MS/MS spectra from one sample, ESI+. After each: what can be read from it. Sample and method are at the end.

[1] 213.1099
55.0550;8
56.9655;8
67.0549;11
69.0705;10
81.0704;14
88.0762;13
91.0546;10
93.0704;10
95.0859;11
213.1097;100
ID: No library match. No confident formula. Small ions: 88.0762 C4H10NO+, 69.0705 C5H9+, 55.0550 C4H7+. RT = 146 s

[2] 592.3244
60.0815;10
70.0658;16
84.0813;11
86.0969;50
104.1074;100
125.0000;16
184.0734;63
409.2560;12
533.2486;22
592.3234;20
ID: Tentatively 2-(prostaglandin H2)-glycero-3-phosphocholine, CCCCCC(O)C=CC1C2CC(OO2)C1CC=CCCCC(=O)OC(CO)COP(=O)([O-])OCC[N+](C)(C)C or a related isomer (C28H50NO10P, [M+H]+). Confidence 0.51. RT = 144 s.
Annotated peaks: 60.0815: C3H10N+; 70.0658: C4H8N+; 84.0813: C5H10N+; 86.0969: C5H12N+; 104.1074: C5H14NO+; 125.0000: C2H6O4P+; 184.0734: C5H15NO4P+; 592.3234: C28H51NO10P+ (precursor)
Structure candidates for C28H50NO10P [M+H]+, most likely first: 2-(prostaglandin H2)-glycero-3-phosphocholine, CCCCCC(O)C=CC1C2CC(OO2)C1CC=CCCCC(=O)OC(CO)COP(=O)([O-])OCC[N+](C)(C)C 0.16; 2-(prostaglandin E2)-glycero-3-phosphocholine, CCCCCC(O)C=CC1C(O)CC(=O)C1CC=CCCCC(=O)OC(CO)COP(=O)([O-])OCC[N+](C)(C)C 0.12; not listed 0.72

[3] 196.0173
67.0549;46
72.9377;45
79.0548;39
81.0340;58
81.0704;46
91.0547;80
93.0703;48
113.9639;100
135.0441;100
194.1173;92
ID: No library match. No confident formula. Small ions: 91.0547 C7H7+, 81.0340 C5H5O+, 79.0548 C6H7+. Often a marker: 91.0547 (benzyl or tropylium); isomers are possible. RT = 145 s

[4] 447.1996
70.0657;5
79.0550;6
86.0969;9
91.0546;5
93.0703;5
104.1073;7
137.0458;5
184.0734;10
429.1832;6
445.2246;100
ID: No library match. No confident formula. Small ions: 104.1073 C5H14NO+, 93.0703 C7H9+, 91.0546 C7H7+, 86.0969 C5H12N+, 79.0550 C6H7+, 70.0657 C4H8N+. RT = 146 s

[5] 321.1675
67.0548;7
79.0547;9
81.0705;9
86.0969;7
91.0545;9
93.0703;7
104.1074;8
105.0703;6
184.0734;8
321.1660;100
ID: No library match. No confident formula. Small ions: 105.0703 C8H9+, 104.1074 C5H14NO+, 93.0703 C7H9+, 91.0545 C7H7+, 86.0969 C5H12N+, 81.0705 C6H9+, 79.0547 C6H7+, 67.0548 C5H7+. Often a marker: 104.1074 (choline), 91.0545 (benzyl or tropylium); isomers are possible. RT = 150 s

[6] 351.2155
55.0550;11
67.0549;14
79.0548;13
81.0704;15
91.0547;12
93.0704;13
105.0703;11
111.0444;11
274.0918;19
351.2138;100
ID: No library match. No confident formula. Small ions: 111.0444 C6H7O2+, 105.0703 C8H9+, 93.0704 C7H9+, 91.0547 C7H7+, 81.0704 C6H9+, 79.0548 C6H7+, 67.0549 C5H7+, 55.0550 C4H7+. Often a marker: 91.0547 (benzyl or tropylium); isomers are possible. RT = 151 s

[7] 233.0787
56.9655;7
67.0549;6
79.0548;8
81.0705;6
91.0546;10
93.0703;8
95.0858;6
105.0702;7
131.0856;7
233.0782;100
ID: Best ion formula, uncertain: C11H14NaO4+. A better scan would help confirm this. Confidence 0.83. RT = 144 s.
Annotated peaks: 67.0549: C5H7+; 79.0548: C6H7+; 81.0705: C6H9+; 91.0546: C7H7+; 93.0703: C7H9+; 95.0858: C7H11+; 105.0702: C8H9+; 131.0856: C10H11+; 233.0782: C11H14NaO4+ (precursor)
Structure candidates for C11H14O4 [M+Na]+, most likely first: Dimethyl carbate, COC(=O)C1C2C=CC(C2)C1C(=O)OC 0.18; not listed 0.82

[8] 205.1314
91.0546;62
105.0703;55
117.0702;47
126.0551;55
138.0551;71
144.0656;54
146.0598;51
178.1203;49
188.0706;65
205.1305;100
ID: Best ion formula, uncertain: C10H18N2NaO+. A better scan would help confirm this. Confidence 0.89. RT = 147 s.
Annotated peaks: 91.0546: C7H7+; 105.0703: C8H9+; 117.0702: C9H9+; 178.1203: C9H17NNaO+; 205.1305: C10H18N2NaO+ (precursor)

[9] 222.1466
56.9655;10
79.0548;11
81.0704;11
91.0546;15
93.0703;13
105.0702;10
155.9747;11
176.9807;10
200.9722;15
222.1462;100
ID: Best ion formula, uncertain: C11H21NNaO2+. This ion alone may not settle the call. Confidence 0.83. RT = 148 s.
Annotated peaks: 79.0548: C6H7+; 81.0704: C6H9+; 91.0546: C7H7+; 93.0703: C7H9+; 105.0702: C8H9+; 222.1462: C11H21NNaO2+ (precursor)

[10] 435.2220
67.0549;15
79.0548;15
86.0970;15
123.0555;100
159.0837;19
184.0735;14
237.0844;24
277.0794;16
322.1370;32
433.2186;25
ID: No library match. No confident formula. Small ions: 86.0970 C5H12N+, 79.0548 C6H7+, 67.0549 C5H7+. RT = 146 s

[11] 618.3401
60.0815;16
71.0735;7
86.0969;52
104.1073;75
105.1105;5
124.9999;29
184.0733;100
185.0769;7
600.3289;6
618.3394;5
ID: Ion C30H53NO10P+, likely [M+H]+ of C30H52NO10P; structure open. Confidence 0.76. RT = 150 s.
Annotated peaks: 60.0815: C3H10N+; 86.0969: C5H12N+; 104.1073: C5H14NO+; 124.9999: C2H6O4P+; 184.0733: C5H15NO4P+; 600.3289: C30H51NO9P+; 618.3394: C30H53NO10P+ (precursor)

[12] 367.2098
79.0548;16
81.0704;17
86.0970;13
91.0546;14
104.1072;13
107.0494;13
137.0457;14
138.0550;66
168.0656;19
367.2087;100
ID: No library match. No confident formula. Small ions: 107.0494 C7H7O+, 104.1072 C5H14NO+, 91.0546 C7H7+, 86.0970 C5H12N+, 81.0704 C6H9+, 79.0548 C6H7+. Often a marker: 104.1072 (choline), 91.0546 (benzyl or tropylium); isomers are possible. RT = 145 s

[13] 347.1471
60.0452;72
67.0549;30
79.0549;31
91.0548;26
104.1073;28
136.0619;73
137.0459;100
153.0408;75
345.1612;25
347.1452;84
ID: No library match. No confident formula. Small ions: 104.1073 C5H14NO+, 91.0548 C7H7+, 79.0549 C6H7+, 67.0549 C5H7+, 60.0452 C2H6NO+. Often a marker: 104.1073 (choline), 91.0548 (benzyl or tropylium); isomers are possible. RT = 145 s

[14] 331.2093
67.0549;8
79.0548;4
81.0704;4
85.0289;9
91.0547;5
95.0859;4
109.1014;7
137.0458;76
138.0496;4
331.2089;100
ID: Tentatively PPG (5), CC(O)COC(C)COC(C)COC(C)COC(C)CO or a related isomer (C15H32O6, [M+Na]+). This ion alone may not settle the call. Confidence 0.56. RT = 144 s.
Annotated peaks: 67.0549: C5H7+; 79.0548: C6H7+; 81.0704: C6H9+; 85.0289: C4H5O2+; 91.0547: C7H7+; 95.0859: C7H11+; 109.1014: C8H13+; 137.0458: C4H9O5+; 331.2089: C15H32NaO6+ (precursor)

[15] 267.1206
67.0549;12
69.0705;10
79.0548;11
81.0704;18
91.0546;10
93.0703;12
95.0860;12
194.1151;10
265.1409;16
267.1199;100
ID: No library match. No confident formula. Small ions: 95.0860 C7H11+, 93.0703 C7H9+, 91.0546 C7H7+, 81.0704 C6H9+, 79.0548 C6H7+, 69.0705 C5H9+, 67.0549 C5H7+. Often a marker: 91.0546 (benzyl or tropylium); isomers are possible. RT = 143 s

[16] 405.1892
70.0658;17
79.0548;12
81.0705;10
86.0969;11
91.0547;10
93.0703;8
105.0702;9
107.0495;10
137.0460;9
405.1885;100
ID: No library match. No confident formula. Small ions: 107.0495 C7H7O+, 105.0702 C8H9+, 93.0703 C7H9+, 91.0547 C7H7+, 86.0969 C5H12N+, 81.0705 C6H9+, 79.0548 C6H7+, 70.0658 C4H8N+. Often a marker: 91.0547 (benzyl or tropylium), 70.0658 (proline immonium); isomers are possible. RT = 145 s

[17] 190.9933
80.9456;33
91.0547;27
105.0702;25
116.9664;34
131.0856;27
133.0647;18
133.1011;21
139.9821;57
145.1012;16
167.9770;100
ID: Reads as inorganic or metal-containing ion. A better scan would help confirm this. Confidence 0.78. RT = 149 s

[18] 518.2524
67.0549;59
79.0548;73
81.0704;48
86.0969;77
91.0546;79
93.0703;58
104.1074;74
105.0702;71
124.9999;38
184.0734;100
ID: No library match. Tentative formulas, best first: C24H41NO9P+ (score 0.25, explains 100%). Small ions: 105.0702 C8H9+, 104.1074 C5H14NO+, 93.0703 C7H9+, 91.0546 C7H7+, 86.0969 C5H12N+, 81.0704 C6H9+, 79.0548 C6H7+, 67.0549 C5H7+. Often a marker: 104.1074 (choline), 91.0546 (benzyl or tropylium); isomers are possible. RT = 150 s

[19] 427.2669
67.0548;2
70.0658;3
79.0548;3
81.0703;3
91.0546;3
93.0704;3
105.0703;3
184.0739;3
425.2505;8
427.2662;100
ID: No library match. No confident formula. Small ions: 105.0703 C8H9+, 93.0704 C7H9+, 91.0546 C7H7+, 81.0703 C6H9+, 79.0548 C6H7+, 70.0658 C4H8N+, 67.0548 C5H7+. Often a marker: 91.0546 (benzyl or tropylium), 70.0658 (proline immonium); isomers are possible. RT = 150 s

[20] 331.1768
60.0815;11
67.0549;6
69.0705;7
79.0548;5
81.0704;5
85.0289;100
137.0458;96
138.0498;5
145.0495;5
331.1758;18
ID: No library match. Tentative formulas, best first: C17H23N4O3+ (score 0.14, explains 89%). Small ions: 85.0289 C4H5O2+, 79.0548 C6H7+, 69.0705 C5H9+, 67.0549 C5H7+, 60.0815 C3H10N+. Often a marker: 85.0289 (the acylcarnitine marker); isomers are possible. RT = 146 s

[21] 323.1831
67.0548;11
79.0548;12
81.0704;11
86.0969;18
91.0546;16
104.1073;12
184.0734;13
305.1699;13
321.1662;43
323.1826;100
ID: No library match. No confident formula. Small ions: 104.1073 C5H14NO+, 91.0546 C7H7+, 86.0969 C5H12N+, 81.0704 C6H9+, 79.0548 C6H7+, 67.0548 C5H7+. Often a marker: 104.1073 (choline), 91.0546 (benzyl or tropylium); isomers are possible. RT = 148 s

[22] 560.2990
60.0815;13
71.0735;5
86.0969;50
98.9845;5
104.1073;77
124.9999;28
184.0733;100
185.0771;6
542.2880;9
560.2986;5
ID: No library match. Tentative formulas, best first: C27H47NO9P+ (score 0.82, explains 84%); C32H43NNaO6+ (score 0.09, explains 88%). If right, neutral C27H46NO9P, [M+H]+. Under C27H47NO9P+: fragments: 542.2880 C27H45NO8P+, 184.0733 C5H15NO4P+, 124.9999 C2H6O4P+, 104.1073 C5H14NO+, 98.9845 H4O4P+, 86.0969 C5H12N+, 60.0815 C3H10N+. RT = 149 s

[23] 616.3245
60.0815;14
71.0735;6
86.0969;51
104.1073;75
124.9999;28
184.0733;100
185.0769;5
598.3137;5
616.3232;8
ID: Tentatively the lipid LPC 22:6;O3 (C30H50NO10P, [M+H]+). Confidence 0.67. RT = 150 s.
Annotated peaks: 60.0815: C3H10N+; 86.0969: C5H12N+; 104.1073: C5H14NO+; 124.9999: C2H6O4P+; 184.0733: C5H15NO4P+; 598.3137: C30H49NO9P+; 616.3232: C30H51NO10P+ (precursor)

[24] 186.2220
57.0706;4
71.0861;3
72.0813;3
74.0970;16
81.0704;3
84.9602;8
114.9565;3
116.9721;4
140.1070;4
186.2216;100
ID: Best ion formula, uncertain: C12H28N+. RT = 147 s

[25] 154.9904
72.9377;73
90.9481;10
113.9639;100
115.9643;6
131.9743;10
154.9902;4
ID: Likely iron adduct ion: FeC4H7N2O+. Confidence 0.94. RT = 145 s

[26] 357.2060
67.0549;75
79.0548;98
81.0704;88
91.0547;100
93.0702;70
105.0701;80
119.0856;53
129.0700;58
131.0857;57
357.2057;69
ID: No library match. No confident formula. Small ions: 131.0857 C10H11+, 129.0700 C10H9+, 119.0856 C9H11+, 105.0701 C8H9+, 93.0702 C7H9+, 91.0547 C7H7+, 81.0704 C6H9+, 79.0548 C6H7+, 67.0549 C5H7+. Often a marker: 91.0547 (benzyl or tropylium); isomers are possible. RT = 149 s

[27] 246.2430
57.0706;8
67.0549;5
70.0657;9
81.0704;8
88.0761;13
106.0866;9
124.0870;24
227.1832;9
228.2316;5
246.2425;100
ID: Ion formula C14H32NO2+; adduct and structure open. Confidence 0.99. RT = 151 s.
Annotated peaks: 57.0706: C4H9+; 67.0549: C5H7+; 81.0704: C6H9+; 246.2425: C14H32NO2+ (precursor)

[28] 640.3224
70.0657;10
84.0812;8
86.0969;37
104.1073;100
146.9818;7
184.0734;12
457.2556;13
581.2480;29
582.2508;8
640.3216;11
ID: Tentatively the lipid PC 22:4;O2 (C30H52NO10P, [M+Na]+). This ion alone may not settle the call. Confidence 0.53. RT = 148 s.
Annotated peaks: 70.0657: C4H8N+; 84.0812: C5H10N+; 86.0969: C5H12N+; 104.1073: C5H14NO+; 146.9818: C2H5NaO4P+; 581.2480: C27H43NaO10P+; 640.3216: C30H52NNaO10P+ (precursor)

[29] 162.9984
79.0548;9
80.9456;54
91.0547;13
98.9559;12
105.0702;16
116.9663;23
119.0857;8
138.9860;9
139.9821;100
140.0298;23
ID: Reads as inorganic or metal-containing ion. A better scan would help confirm this. Confidence 0.77. RT = 149 s

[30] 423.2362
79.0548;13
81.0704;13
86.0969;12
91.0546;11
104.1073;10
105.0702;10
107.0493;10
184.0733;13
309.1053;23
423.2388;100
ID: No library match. No confident formula. Small ions: 105.0702 C8H9+, 104.1073 C5H14NO+, 91.0546 C7H7+, 86.0969 C5H12N+, 81.0704 C6H9+, 79.0548 C6H7+. Often a marker: 104.1073 (choline), 91.0546 (benzyl or tropylium); isomers are possible. RT = 149 s

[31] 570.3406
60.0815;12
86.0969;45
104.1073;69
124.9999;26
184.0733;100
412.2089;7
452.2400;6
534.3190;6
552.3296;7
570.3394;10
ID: Tentatively the lipid LPC 18:1;O3 (C26H52NO10P, [M+H]+). A better scan would help confirm this. Confidence 0.88. RT = 143 s.
Annotated peaks: 60.0815: C3H10N+; 86.0969: C5H12N+; 104.1073: C5H14NO+; 124.9999: C2H6O4P+; 184.0733: C5H15NO4P+; 412.2089: C17H35NO8P+; 452.2400: C20H39NO8P+; 534.3190: C26H49NO8P+; 552.3296: C26H51NO9P+; 570.3394: C26H53NO10P+ (precursor)

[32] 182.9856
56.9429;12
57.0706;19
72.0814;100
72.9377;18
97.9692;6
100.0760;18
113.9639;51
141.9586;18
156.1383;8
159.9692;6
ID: Likely iron adduct ion: FeC5H7N2O2+. Confidence 0.82. RT = 146 s

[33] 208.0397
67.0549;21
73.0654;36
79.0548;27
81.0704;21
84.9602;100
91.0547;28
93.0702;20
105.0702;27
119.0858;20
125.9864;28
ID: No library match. No confident formula. Small ions: 73.0654 C4H9O+, 67.0549 C5H7+. RT = 143 s

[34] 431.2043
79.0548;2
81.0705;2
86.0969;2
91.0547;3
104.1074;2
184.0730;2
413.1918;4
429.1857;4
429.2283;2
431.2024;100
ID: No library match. No confident formula. Small ions: 104.1074 C5H14NO+, 91.0547 C7H7+, 86.0969 C5H12N+, 81.0705 C6H9+, 79.0548 C6H7+. Often a marker: 104.1074 (choline), 91.0547 (benzyl or tropylium); isomers are possible. RT = 150 s

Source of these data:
Organism: Mus musculus
Mass spectrometer: Q Exactive
Preparation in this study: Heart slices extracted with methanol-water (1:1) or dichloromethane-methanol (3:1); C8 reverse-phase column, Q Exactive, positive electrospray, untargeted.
Material: heart slices
Method: C8 column, positive mode, Q Exactive
Latitude and longitude as deposited: 35.19 N, 97.44 W
Extract: methanol-water (1:1)
Study: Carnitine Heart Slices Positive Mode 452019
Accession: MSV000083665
